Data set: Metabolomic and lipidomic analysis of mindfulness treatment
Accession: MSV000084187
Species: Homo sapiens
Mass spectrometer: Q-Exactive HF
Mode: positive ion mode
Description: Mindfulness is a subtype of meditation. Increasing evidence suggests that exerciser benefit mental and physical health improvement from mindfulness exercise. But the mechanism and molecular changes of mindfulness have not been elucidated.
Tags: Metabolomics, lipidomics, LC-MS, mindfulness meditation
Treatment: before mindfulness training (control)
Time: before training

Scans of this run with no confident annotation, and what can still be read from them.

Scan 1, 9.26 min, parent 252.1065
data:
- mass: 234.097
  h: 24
  label: "C9H16NO6+ loss of H2O"
- mass: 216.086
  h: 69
  label: "C9H14NO5+ loss of 2 H2O"
- mass: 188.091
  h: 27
  label: "C8H14NO4+ loss of CH2O2 + H2O"
- mass: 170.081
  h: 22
  label: "C8H12NO3+ loss of CH6O4"
- mass: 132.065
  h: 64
  label: "C5H10NO3+"
- mass: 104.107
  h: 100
  label: "C5H14NO+"
- mass: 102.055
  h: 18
  label: "C4H8NO2+"
- mass: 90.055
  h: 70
  label: "C3H8NO2+"
- mass: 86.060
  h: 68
  label: "C4H8NO+"
- mass: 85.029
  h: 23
  label: "C4H5O2+"
Interpretation: Tentatively CC(NC(C=O)C(O)C(O)C(O)CO)C(=O)O (C9H17NO7, [M+H]+). Confidence 0.55.
Possible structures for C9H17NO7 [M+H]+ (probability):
- CC(NC(C=O)C(O)C(O)C(O)CO)C(=O)O (0.55)
- N-(1-deoxy-fructopyranos-1-yl)-alanine betaine, CC(NCC1(O)OCC(O)C(O)C1O)C(=O)O (0.14)
- N-(1-Deoxy-1-fructosyl)alanine, CC(NCC1(O)OC(CO)C(O)C1O)C(=O)O (0.09)
- something else (0.22)

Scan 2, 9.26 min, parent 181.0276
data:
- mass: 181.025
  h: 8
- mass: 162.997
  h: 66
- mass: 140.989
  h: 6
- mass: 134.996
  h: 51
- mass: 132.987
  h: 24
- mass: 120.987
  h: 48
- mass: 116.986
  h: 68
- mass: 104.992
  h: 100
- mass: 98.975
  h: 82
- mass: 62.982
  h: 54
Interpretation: Probably not a sample metabolite as such: calcium adduct ion, CaC6H9N2O2+. This scan alone may not settle the call. Confidence 0.88.

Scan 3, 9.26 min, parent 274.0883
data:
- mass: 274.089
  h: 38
  label: "C9H17NNaO7+ (precursor)"
- mass: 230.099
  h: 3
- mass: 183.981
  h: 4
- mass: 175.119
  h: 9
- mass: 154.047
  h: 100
  label: "C5H9NNaO3+"
- mass: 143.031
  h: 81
  label: "C4H8NaO4+"
- mass: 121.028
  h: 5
  label: "C7H5O2+"
- mass: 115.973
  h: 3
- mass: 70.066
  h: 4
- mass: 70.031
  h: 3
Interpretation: [M+Na]+ of C9H17NO7, probably CC(NC(C=O)C(O)C(O)C(O)CO)C(=O)O. Confidence 0.79.
Possible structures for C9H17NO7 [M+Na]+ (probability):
- CC(NC(C=O)C(O)C(O)C(O)CO)C(=O)O (0.79)
- CC(NC1C(O)OC(CO)C(O)C1O)C(=O)O (in silico) (0.03)
- something else (0.18)

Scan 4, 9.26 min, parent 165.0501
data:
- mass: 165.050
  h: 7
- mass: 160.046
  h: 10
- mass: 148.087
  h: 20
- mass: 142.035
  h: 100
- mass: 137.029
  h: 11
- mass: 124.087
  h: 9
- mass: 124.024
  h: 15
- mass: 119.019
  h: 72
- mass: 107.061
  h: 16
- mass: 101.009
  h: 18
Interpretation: Probably not a sample metabolite as such: magnesium adduct ion, MgC6H9N2O2+. Confidence 0.51.

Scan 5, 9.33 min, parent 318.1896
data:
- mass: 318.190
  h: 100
  label: "C15H28NO6+ (precursor)"
- mass: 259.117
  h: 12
  label: "C12H19O6+ loss of C3H9N"
- mass: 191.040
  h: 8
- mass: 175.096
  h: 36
  label: "C8H15O4+"
- mass: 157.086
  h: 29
  label: "C8H13O3+"
- mass: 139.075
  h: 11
  label: "C8H11O2+"
- mass: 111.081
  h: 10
  label: "C7H11O+"
- mass: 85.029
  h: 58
  label: "C4H5O2+"
- mass: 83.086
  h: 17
  label: "C6H11+"
- mass: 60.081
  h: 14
  label: "C3H10N+"
Interpretation: Tentatively the lipid CAR 8:1;O2 (C15H27NO6, [M+H]+). Confidence 0.52.

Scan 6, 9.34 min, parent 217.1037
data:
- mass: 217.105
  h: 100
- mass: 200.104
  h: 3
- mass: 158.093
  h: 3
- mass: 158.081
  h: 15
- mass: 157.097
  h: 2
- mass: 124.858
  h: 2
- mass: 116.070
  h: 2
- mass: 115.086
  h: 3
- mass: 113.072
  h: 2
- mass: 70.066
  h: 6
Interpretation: Low-mass fragments fit 158.081 C7H12NO3+, 157.097 C7H13N2O2+, 115.086 C5H11N2O+. Formula: undetermined. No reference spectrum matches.

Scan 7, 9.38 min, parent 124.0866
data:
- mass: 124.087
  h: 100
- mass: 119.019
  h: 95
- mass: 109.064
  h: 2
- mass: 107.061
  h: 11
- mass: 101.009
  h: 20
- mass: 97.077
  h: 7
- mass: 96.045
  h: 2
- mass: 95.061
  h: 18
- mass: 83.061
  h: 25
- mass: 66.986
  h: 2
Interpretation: Tentative composition C6H10N3+. This scan alone may not settle the call.

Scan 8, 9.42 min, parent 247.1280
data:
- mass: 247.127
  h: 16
  label: "C10H19N2O5+ (precursor)"
- mass: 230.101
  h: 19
  label: "C10H16NO5+ loss of NH3"
- mass: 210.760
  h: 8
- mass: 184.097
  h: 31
  label: "C9H14NO3+ loss of CH5NO2"
- mass: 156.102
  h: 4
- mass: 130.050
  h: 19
  label: "C5H8NO3+ (piece *C(=O)CCC(N)C(=O)O)"
- mass: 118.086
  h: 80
  label: "C5H12NO2+ (piece *NC(C(=O)O)C(C)C)"
- mass: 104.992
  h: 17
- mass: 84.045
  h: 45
  label: "C4H6NO+"
- mass: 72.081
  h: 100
  label: "C4H10N+ valine immonium"
Interpretation: [M+H]+ of C10H18N2O5, probably gamma-glutamylvaline, CC(C)C(NC(=O)CCC(N)C(=O)O)C(=O)O. Class: Carboxylic acids and derivatives. Confidence 0.70.
Possible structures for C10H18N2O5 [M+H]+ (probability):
- gamma-glutamylvaline, CC(C)C(NC(=O)CCC(N)C(=O)O)C(=O)O (0.70)
- 2-amino-5-[[(1S)-1-carboxybutyl]amino]-5-oxopentanoic acid, CCCC(NC(=O)CCC(N)C(=O)O)C(=O)O (0.04)
- something else (0.26)

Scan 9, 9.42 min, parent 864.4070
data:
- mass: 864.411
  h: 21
  label: "C38H58N9O14+ (precursor)"
- mass: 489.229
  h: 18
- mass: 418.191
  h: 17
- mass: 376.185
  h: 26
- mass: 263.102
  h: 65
  label: "C13H15N2O4+"
- mass: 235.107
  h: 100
  label: "C12H15N2O3+"
- mass: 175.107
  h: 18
  label: "C7H15N2O3+"
- mass: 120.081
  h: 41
  label: "C8H10N+"
- mass: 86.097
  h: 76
  label: "C5H12N+"
- mass: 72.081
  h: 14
  label: "C4H10N+"
Interpretation: Ion C38H58N9O14+, likely [M+H]+ of C38H57N9O14; structure open. Confidence 0.74.
Possible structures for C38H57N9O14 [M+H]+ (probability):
- CC(C)CC(NC(=O)C(Cc1ccccc1)NC(=O)C(N)CC(=O)O)C(=O)NC(C)C(=O)NC(CCC(=O)O)C(=O)NCC(=O)NCC(=O)NCC(=O)NC(C(=O)O)C(C)C (in silico) (0.17)
- something else (0.83)

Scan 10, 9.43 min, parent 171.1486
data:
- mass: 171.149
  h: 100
  label: "C9H19N2O+ (precursor)"
- mass: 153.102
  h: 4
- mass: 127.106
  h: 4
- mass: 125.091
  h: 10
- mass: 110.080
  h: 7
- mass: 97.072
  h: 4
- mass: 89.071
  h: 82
  label: "C3H9N2O+ loss of C6H10"
- mass: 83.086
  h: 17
  label: "C6H11+ loss of C3H8N2O"
- mass: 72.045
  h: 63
  label: "C3H6NO+ loss of C6H13N"
- mass: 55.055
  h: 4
  label: "C4H7+"
Interpretation: Ion C9H19N2O+, likely [M+H]+ of C9H18N2O; structure open. Confidence 0.88.
Possible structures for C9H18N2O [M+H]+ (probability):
- 3-Cyclohexyl-1,1-dimethylurea, CN(C)C(=O)NC1CCCCC1 (0.27)
- something else (0.73)

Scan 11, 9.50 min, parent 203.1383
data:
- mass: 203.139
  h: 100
  label: "C9H19N2O3+ (precursor)"
- mass: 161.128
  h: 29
  label: "C7H17N2O2+ loss of C2H2O"
- mass: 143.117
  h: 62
  label: "C7H15N2O+ loss of C2H4O2"
- mass: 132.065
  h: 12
  label: "C5H10NO3+ (piece *CC(NC(C)=O)C(=O)O)"
- mass: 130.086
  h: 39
  label: "C6H12NO2+ loss of C3H7NO"
- mass: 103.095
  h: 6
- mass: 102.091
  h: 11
  label: "C5H12NO+"
- mass: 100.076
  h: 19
  label: "C5H10NO+"
- mass: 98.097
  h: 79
  label: "C6H12N+"
- mass: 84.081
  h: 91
  label: "C5H10N+"
Interpretation: [M+H]+ of C9H18N2O3, probably N2-acetyl,N6-methyllysine, CNCCCCC(NC(C)=O)C(=O)O. Class: Carboxylic acids and derivatives. Confidence 0.74.
Possible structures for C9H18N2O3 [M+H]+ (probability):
- N2-acetyl,N6-methyllysine, CNCCCCC(NC(C)=O)C(=O)O (0.74)
- something else (0.26)

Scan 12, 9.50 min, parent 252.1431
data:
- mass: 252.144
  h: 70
  label: "C10H22NO6+ (precursor)"
- mass: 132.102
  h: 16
  label: "C6H14NO2+"
- mass: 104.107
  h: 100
  label: "C5H14NO+"
Interpretation: Ion C10H22NO6+, likely [M]+ of C10H22NO6; structure open. Confidence 0.80.
Possible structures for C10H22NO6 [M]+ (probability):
- C[N+](C)(C)CCOC(=O)C(O)C(O)C(O)CO (in silico) (0.20)
- something else (0.80)

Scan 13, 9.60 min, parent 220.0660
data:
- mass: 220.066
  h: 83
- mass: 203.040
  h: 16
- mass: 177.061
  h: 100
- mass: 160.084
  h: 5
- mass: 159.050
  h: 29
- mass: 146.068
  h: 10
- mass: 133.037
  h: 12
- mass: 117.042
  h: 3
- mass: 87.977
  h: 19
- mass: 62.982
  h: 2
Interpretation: Precursor loses NH3 to 203.040, HNCO to 177.061. Formula: undetermined. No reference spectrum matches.

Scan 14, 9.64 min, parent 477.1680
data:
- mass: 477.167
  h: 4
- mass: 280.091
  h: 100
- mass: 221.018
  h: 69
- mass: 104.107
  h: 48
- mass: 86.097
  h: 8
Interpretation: Low-mass fragments fit 104.107 C5H14NO+, 86.097 C5H12N+. Formula: undetermined. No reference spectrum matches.

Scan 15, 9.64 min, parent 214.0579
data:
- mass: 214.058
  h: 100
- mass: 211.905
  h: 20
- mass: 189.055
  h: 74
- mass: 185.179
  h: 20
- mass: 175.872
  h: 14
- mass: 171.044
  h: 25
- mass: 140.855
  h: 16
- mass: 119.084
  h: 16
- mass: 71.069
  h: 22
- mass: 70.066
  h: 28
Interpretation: Tentative composition C6H13KN3O3+. This ion alone may not settle the call.

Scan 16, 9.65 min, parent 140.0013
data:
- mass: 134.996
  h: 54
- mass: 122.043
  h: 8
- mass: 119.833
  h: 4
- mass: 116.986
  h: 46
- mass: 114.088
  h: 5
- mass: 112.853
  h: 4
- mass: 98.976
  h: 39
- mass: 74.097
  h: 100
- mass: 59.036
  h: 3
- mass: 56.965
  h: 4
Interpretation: Likely inorganic or metal-containing ion. This scan alone may not settle the call. Confidence 0.78.

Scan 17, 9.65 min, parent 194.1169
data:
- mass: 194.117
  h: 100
  label: "C11H16NO2+ (precursor)"
- mass: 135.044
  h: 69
  label: "C8H7O2+ loss of C3H9N"
- mass: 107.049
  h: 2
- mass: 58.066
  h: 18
  label: "C3H8N+"
Interpretation: Tentatively (4-carboxyphenyl)methyl-trimethylazanium, C[N+](C)(C)Cc1ccc(C(=O)O)cc1 (C11H16NO2, [M]+). Confidence 0.58.
Possible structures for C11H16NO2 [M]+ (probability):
- (4-carboxyphenyl)methyl-trimethylazanium, C[N+](C)(C)Cc1ccc(C(=O)O)cc1 (0.58)
- (3-carboxyphenyl)methyl-trimethylazanium, C[N+](C)(C)Cc1cccc(C(=O)O)c1 (0.06)
- something else (0.36)

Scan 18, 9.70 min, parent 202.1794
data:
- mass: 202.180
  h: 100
  label: "C11H24NO2+ (precursor)"
- mass: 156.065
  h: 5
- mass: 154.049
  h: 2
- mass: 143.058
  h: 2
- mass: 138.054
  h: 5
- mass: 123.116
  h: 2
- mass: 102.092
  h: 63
  label: "C5H12NO+"
- mass: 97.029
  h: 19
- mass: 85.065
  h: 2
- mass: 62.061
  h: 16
  label: "C2H8NO+"
Interpretation: Tentatively 4-Hydroxy-1-(2-hydroxyethyl)-2,2,6,6-tetramethylpiperidine, CC1(C)CC(O)CC(C)(C)N1CCO (C11H23NO2, [M+H]+). Confidence 0.70.
Possible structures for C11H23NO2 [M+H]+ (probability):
- 4-Hydroxy-1-(2-hydroxyethyl)-2,2,6,6-tetramethylpiperidine, CC1(C)CC(O)CC(C)(C)N1CCO (0.70)
- something else (0.30)

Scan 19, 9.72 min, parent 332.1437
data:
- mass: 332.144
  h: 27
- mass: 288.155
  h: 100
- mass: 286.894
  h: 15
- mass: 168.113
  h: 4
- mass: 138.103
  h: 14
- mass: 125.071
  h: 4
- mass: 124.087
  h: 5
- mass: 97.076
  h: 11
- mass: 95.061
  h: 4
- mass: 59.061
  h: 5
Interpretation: Precursor loses CO2 to 288.155. Tentative formulas, best first: C13H22N3O7+ 0.80. If right, neutral C13H21N3O7, [M+H]+. Assuming C13H22N3O7+: main product ions: 288.155 C12H22N3O5+, 168.113 C8H14N3O+, 138.103 C7H12N3+, 125.071 C6H9N2O+, 124.087 C6H10N3+, 97.076 C5H9N2+, 95.061 C5H7N2+, 59.061 C2H7N2+. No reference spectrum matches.

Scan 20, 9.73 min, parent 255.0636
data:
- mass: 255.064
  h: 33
  label: "C7H15N2O6S+ (precursor)"
- mass: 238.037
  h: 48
  label: "C7H12NO6S+ loss of NH3"
- mass: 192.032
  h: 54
  label: "C6H10NO4S+ loss of CH5NO2"
- mass: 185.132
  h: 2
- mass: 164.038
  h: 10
  label: "C5H10NO3S+ loss of C2H5NO3"
- mass: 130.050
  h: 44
  label: "C5H8NO3+ (piece *C(=O)CCC(N)C(=O)O)"
- mass: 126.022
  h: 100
  label: "C2H8NO3S+"
- mass: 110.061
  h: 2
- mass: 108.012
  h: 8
  label: "C2H6NO2S+"
- mass: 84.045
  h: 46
  label: "C4H6NO+"
Interpretation: [M+H]+ of C7H14N2O6S, probably Glutaurine, NC(CCC(=O)NCCS(=O)(=O)O)C(=O)O. Confidence 0.81.
Possible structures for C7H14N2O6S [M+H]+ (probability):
- Glutaurine, NC(CCC(=O)NCCS(=O)(=O)O)C(=O)O (0.81)
- something else (0.19)

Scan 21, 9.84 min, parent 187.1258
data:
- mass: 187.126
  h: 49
  label: "C9H19N2S+ (precursor)"
- mass: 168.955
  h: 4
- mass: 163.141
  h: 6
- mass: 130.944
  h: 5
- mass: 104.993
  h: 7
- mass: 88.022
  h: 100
  label: "C3H6NS+ loss of C6H13N"
- mass: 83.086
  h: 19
  label: "C6H11+"
Interpretation: [M+H]+ of C9H18N2S; a weak lead is 3-cyclohexyl-1,1-dimethylthiourea, CN(C)C(=S)NC1CCCCC1 or something close to it. Confidence 0.52.
Possible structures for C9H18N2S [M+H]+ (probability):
- 3-cyclohexyl-1,1-dimethylthiourea, CN(C)C(=S)NC1CCCCC1 (0.43)
- something else (0.57)

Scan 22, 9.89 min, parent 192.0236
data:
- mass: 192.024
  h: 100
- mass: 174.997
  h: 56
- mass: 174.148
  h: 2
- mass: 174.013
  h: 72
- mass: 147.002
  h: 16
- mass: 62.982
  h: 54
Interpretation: Precursor loses NH3 to 174.997, H2O to 174.013, CH3NO to 147.002, C5H7NO3 to 62.982. Formula: undetermined. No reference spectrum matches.

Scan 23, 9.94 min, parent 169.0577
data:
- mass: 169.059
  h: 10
  label: "C5H10N2NaO3+ (precursor)"
- mass: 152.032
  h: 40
  label: "C5H7NNaO3+ loss of NH3"
- mass: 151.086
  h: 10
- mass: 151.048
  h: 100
  label: "C5H8N2NaO2+ loss of H2O"
- mass: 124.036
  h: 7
  label: "C4H7NNaO2+ loss of CH3NO"
- mass: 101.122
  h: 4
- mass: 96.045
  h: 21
  label: "C5H6NO+ loss of H4NNaO2"
- mass: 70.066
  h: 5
  label: "C4H8N+ loss of CH2NNaO3"
Interpretation: [M+Na]+ of C5H10N2O3; a weak lead is Glutamine, NC(=O)CCC(N)C(=O)O or something close to it. Class: Carboxylic acids and derivatives. Confidence 0.57.
Possible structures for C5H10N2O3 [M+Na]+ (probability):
- Glutamine, NC(=O)CCC(N)C(=O)O (0.46)
- something else (0.54)

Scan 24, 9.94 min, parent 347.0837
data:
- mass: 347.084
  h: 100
  label: "C11H20KN2O8+ (precursor)"
- mass: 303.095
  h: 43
  label: "C10H20KN2O6+ loss of CO2"
- mass: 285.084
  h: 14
  label: "C10H18KN2O5+ loss of CH2O3"
- mass: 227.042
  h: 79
  label: "C7H12KN2O4+"
- mass: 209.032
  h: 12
  label: "C7H10KN2O3+"
- mass: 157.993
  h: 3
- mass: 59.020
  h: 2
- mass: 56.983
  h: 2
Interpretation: Ion C11H20KN2O8+, likely [M+K]+ of C11H20N2O8; structure open. This ion alone may not settle the call. Confidence 0.87.

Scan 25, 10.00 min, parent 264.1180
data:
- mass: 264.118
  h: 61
  label: "C9H18N3O6+ (precursor)"
- mass: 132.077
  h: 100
  label: "C4H10N3O2+"
- mass: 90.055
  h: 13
  label: "C3H8NO2+"
- mass: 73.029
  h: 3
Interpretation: Tentatively Creatine riboside, CN(CC(=O)O)C(N)=NC1OC(CO)C(O)C1O (C9H17N3O6, [M+H]+). Confidence 0.50.
Possible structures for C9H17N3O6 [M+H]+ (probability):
- Creatine riboside, CN(CC(=O)O)C(N)=NC1OC(CO)C(O)C1O (0.50)
- CN(CC(=O)OC1OCC(O)C(O)C1O)C(=N)N (in silico) (0.03)
- something else (0.47)

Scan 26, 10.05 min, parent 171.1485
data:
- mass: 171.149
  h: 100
  label: "C9H19N2O+ (precursor)"
- mass: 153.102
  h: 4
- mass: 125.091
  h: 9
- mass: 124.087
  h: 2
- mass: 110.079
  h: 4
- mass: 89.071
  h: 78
  label: "C3H9N2O+ loss of C6H10"
- mass: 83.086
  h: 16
  label: "C6H11+ loss of C3H8N2O"
- mass: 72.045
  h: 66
  label: "C3H6NO+ loss of C6H13N"
- mass: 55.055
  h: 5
  label: "C4H7+"
Interpretation: Ion C9H19N2O+, likely [M+H]+ of C9H18N2O; structure open. Confidence 0.89.
Possible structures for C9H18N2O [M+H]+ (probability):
- 3-Cyclohexyl-1,1-dimethylurea, CN(C)C(=O)NC1CCCCC1 (0.28)
- something else (0.72)

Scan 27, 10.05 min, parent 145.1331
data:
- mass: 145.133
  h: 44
  label: "C7H17N2O+ (precursor)"
- mass: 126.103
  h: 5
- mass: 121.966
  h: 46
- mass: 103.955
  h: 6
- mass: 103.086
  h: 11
  label: "C4H11N2O+ loss of C3H6"
- mass: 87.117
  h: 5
  label: "C6H15+ loss of CH2N2O"
- mass: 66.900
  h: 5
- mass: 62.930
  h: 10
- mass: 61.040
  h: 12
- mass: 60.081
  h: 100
  label: "C3H10N+ loss of C4H7NO"
Interpretation: [M+H]+ of C7H16N2O; a weak lead is 1,3-Dipropan-2-ylurea, CC(C)NC(=O)NC(C)C or something close to it. Class: Organic carbonic acids and derivatives. Confidence 0.63.
Possible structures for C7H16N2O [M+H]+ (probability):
- 1,3-Dipropan-2-ylurea, CC(C)NC(=O)NC(C)C (0.50)
- something else (0.50)

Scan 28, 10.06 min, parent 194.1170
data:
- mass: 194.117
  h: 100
  label: "C11H16NO2+ (precursor)"
- mass: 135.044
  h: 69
  label: "C8H7O2+ loss of C3H9N"
- mass: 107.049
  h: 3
  label: "C7H7O+ loss of C4H9NO"
- mass: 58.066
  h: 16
  label: "C3H8N+"
Interpretation: Tentatively (4-carboxyphenyl)methyl-trimethylazanium, C[N+](C)(C)Cc1ccc(C(=O)O)cc1 (C11H16NO2, [M]+). Confidence 0.58.
Possible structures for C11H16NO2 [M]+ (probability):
- (4-carboxyphenyl)methyl-trimethylazanium, C[N+](C)(C)Cc1ccc(C(=O)O)cc1 (0.58)
- (3-carboxyphenyl)methyl-trimethylazanium, C[N+](C)(C)Cc1cccc(C(=O)O)c1 (0.06)
- something else (0.36)

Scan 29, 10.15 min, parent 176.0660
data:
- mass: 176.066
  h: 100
  label: "C5H10N3O4+ (precursor)"
- mass: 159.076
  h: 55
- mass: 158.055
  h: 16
  label: "C5H8N3O3+ loss of H2O"
- mass: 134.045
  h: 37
  label: "C4H8NO4+ loss of CH2N2"
- mass: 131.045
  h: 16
  label: "C4H7N2O3+ loss of CH3NO"
- mass: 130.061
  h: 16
  label: "C4H8N3O2+ loss of CH2O2"
- mass: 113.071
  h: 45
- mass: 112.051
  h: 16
  label: "C4H6N3O+ loss of CH2O2 + H2O"
- mass: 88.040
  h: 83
  label: "C3H6NO2+ loss of C2H4N2O2"
- mass: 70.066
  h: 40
  label: "C4H8N+"
Interpretation: Tentatively Guanidinosuccinate, N=C(N)NC(CC(=O)O)C(=O)O (C5H9N3O4, [M+H]+). Class: Carboxylic acids and derivatives. Confidence 0.68.
Possible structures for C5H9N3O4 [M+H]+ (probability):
- Guanidinosuccinate, N=C(N)NC(CC(=O)O)C(=O)O (0.68)
- something else (0.32)

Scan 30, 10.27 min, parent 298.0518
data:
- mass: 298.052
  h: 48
  label: "C8H16N3O5S2+ (precursor)"
- mass: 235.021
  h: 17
  label: "C7H11N2O3S2+ loss of CH5NO2"
- mass: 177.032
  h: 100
  label: "C5H9N2O3S+"
- mass: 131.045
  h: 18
  label: "C4H7N2O3+"
- mass: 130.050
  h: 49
  label: "C5H8NO3+"
- mass: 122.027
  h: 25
  label: "C3H8NO2S+"
- mass: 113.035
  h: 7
  label: "C4H5N2O2+"
- mass: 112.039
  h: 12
  label: "C5H6NO2+"
- mass: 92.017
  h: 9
  label: "C2H6NOS+"
- mass: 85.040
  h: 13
  label: "C3H5N2O+"
Interpretation: Likely Cystinylglycine, NC(CSSCC(N)C(=O)NCC(=O)O)C(=O)O or a close isomer (C8H15N3O5S2, [M+H]+). Confidence 0.83.
Possible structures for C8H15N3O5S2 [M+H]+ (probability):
- Cystinylglycine, NC(CSSCC(N)C(=O)NCC(=O)O)C(=O)O (0.83)
- NCC(=O)NC(CSSCC(N)C(=O)O)C(=O)O (0.04)
- something else (0.13)
